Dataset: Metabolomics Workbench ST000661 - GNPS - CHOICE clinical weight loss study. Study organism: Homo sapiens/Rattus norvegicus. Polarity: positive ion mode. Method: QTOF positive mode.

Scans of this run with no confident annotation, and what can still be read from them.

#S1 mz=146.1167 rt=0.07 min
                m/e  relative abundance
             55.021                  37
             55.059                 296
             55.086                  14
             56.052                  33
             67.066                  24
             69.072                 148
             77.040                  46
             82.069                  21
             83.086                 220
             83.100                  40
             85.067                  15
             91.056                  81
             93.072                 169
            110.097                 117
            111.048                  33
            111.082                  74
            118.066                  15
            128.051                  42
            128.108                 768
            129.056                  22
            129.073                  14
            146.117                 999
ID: Fragments with one fitting formula: 128.108 C7H14NO+, 83.086 C6H11+. No confident formula. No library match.

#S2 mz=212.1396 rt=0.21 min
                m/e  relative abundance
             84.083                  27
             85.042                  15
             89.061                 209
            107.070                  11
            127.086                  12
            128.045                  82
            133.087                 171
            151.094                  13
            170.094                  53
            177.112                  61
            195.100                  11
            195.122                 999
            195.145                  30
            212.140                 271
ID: Fragments with one fitting formula: 133.087 C6H13O3+, 89.061 C4H9O2+. Commonly read as 133.087 (polyethylene glycol unit), 89.061 (polyethylene glycol unit), though other structures fit. No confident formula. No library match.

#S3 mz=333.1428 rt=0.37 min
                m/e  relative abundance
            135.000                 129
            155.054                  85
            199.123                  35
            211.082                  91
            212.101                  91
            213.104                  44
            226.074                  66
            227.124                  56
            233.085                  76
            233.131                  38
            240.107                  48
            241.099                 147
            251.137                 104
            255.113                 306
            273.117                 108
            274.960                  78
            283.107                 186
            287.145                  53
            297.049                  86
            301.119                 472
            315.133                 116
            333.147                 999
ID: Best ion formula, uncertain: C17H21N2O5+. A better scan would help confirm this.
Peak formulas, by exact mass: 199.123 C13H15N2+ | 226.074 C13H10N2O2+• | 233.085 C16H11NO+• | 241.099 C14H13N2O2+ (loss of C3H8O3) | 255.113 C15H15N2O2+ (loss of C2H6O3) | 283.107 C16H15N2O3+ (loss of CH6O2) | 301.119 C16H17N2O4+ (loss of CH4O) | 315.133 C17H19N2O4+ (loss of H2O) | 333.147 C17H21N2O5+ (precursor)

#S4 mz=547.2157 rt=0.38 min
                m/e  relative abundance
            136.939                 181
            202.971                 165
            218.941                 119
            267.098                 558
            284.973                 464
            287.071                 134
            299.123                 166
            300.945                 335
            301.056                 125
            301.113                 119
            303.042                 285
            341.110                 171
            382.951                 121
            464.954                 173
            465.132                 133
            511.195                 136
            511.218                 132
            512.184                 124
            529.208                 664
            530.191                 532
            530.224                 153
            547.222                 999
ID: Best ion formula, uncertain: C29H31N4O7+. A better scan would help confirm this.
Peak formulas, by exact mass: 267.098 C12H15N2O5+ | 287.071 C19H11O3+ | 299.123 C13H19N2O6+ | 301.056 C13H9N4O5+ | 341.110 C13H17N4O7+ | 465.132 C27H19N3O5+• | 512.184 C29H26N3O6+ (loss of H2O + NH3) | 529.208 C29H29N4O6+ (loss of H2O) | 530.191 C29H28N3O7+ (loss of NH3) | 547.222 C29H31N4O7+ (precursor)

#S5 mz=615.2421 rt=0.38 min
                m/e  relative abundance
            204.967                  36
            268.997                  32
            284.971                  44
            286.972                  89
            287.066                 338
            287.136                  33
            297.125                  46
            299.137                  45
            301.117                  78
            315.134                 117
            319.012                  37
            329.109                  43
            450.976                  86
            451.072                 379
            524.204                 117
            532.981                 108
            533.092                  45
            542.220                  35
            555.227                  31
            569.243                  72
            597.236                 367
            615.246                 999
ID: Likely formula C33H34N4O8 ([M+H]+, ion C33H35N4O8+). A better scan would help confirm this.
Peak formulas, by exact mass: 287.066 C14H11N2O5+ | 287.136 C11H19N4O5+ | 297.125 C17H17N2O3+ | 301.117 C16H17N2O4+ | 315.134 C17H19N2O4+ | 542.220 C32H32NO7+ (loss of CH3N3O) | 555.227 C31H31N4O6+ (loss of C2H4O2) | 569.243 C32H33N4O6+ (loss of CH2O2) | 597.236 C33H33N4O7+ (loss of H2O) | 615.246 C33H35N4O8+ (precursor)

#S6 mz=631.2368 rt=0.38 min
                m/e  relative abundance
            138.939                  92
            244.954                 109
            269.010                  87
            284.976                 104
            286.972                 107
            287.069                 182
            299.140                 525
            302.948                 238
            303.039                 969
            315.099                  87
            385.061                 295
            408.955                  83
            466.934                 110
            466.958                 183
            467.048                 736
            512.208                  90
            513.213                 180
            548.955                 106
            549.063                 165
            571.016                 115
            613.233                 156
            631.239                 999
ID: Best ion formula, uncertain: C33H35N4O9+. A better scan would help confirm this.

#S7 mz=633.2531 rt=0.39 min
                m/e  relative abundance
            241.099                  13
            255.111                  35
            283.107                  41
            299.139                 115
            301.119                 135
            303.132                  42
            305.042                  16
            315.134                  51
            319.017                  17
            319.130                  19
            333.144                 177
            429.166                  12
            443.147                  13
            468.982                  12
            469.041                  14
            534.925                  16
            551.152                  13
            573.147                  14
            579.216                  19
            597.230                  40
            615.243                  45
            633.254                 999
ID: Likely formula C33H36N4O9 ([M+H]+, ion C33H37N4O9+). Likely class: Tetrapyrroles and derivatives.
Peak formulas, by exact mass: 241.099 C14H13N2O2+ | 283.107 C16H15N2O3+ | 299.139 C17H19N2O3+ | 301.119 C16H17N2O4+ | 305.042 C13H9N2O7+ | 315.134 C17H19N2O4+ | 319.130 C16H19N2O5+ | 333.144 C17H21N2O5+ | 429.166 C22H25N2O7+ | 443.147 C22H23N2O8+ | 615.243 C33H35N4O8+ (loss of H2O) | 633.254 C33H37N4O9+ (precursor)

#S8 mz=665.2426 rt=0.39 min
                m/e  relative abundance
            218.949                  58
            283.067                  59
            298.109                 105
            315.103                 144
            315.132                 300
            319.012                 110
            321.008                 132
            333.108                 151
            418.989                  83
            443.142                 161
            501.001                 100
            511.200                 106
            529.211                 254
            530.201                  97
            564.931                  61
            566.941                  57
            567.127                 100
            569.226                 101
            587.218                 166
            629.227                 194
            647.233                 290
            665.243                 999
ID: Losses from the precursor: H2O to 647.233. No confident formula. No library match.

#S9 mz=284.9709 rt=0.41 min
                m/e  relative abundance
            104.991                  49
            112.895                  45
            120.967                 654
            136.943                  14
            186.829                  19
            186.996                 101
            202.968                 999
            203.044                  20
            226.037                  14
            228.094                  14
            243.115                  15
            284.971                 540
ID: Likely inorganic or metal-containing ion.

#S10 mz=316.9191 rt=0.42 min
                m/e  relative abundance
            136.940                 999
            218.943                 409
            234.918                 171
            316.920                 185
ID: Probably not a sample metabolite as such: salt cluster ion, C4H9O8PNaK2+.

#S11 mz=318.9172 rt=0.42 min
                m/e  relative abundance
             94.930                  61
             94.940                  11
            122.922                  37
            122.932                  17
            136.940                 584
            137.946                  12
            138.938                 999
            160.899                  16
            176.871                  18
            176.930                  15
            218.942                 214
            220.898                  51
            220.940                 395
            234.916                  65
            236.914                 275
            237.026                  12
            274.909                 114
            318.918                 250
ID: Likely inorganic or metal-containing ion.

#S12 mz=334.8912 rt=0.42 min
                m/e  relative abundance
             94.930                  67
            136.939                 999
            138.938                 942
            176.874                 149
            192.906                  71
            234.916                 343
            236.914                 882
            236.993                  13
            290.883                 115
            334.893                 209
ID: Likely inorganic or metal-containing ion.

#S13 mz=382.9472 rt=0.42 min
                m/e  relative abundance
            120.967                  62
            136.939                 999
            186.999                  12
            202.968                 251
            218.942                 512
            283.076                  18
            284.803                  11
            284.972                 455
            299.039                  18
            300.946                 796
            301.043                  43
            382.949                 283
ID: Likely inorganic or metal-containing ion.

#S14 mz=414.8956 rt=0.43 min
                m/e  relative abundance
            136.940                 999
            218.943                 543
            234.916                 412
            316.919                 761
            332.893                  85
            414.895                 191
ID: Likely inorganic or metal-containing ion.

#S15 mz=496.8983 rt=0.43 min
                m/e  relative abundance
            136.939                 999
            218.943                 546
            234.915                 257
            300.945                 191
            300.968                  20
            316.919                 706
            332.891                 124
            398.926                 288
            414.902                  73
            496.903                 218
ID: Likely inorganic or metal-containing ion.

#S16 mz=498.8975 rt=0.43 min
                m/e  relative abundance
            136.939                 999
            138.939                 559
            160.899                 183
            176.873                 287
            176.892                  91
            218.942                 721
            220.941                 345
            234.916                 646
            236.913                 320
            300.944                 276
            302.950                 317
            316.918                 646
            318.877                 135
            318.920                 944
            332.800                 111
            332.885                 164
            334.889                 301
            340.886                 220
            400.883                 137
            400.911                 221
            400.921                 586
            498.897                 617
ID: Likely inorganic or metal-containing ion.

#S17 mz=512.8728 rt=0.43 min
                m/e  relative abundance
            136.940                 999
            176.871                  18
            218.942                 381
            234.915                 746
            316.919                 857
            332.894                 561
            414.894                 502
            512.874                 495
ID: Likely inorganic or metal-containing ion.

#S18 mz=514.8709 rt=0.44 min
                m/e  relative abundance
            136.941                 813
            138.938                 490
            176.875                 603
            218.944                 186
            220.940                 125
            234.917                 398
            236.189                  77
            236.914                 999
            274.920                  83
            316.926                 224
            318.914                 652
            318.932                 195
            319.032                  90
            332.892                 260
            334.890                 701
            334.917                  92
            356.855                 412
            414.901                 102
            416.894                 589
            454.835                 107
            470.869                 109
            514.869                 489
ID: Likely inorganic or metal-containing ion.

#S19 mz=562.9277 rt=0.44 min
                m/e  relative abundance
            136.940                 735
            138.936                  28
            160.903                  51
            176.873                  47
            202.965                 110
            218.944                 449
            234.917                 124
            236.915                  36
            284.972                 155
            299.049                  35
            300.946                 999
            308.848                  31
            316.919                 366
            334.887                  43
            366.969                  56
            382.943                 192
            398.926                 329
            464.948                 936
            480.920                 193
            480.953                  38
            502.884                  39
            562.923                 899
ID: Likely inorganic or metal-containing ion.

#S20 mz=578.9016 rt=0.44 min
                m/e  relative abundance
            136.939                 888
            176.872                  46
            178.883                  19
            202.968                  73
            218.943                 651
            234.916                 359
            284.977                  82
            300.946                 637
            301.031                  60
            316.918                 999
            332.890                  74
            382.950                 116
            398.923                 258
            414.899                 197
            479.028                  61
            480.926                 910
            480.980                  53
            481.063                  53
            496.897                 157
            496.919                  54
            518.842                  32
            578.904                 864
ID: Likely inorganic or metal-containing ion.

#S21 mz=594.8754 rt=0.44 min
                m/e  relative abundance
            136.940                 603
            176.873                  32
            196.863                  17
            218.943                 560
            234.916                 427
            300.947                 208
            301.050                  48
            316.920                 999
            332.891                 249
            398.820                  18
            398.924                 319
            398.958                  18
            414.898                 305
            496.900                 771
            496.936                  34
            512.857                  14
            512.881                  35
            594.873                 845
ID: Likely inorganic or metal-containing ion.

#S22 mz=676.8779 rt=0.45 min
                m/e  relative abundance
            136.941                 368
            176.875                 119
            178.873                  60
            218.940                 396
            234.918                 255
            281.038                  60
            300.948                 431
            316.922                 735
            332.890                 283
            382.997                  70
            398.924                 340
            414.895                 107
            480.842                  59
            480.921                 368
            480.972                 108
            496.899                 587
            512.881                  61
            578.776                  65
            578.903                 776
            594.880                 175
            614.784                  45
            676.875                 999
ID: Likely inorganic or metal-containing ion.
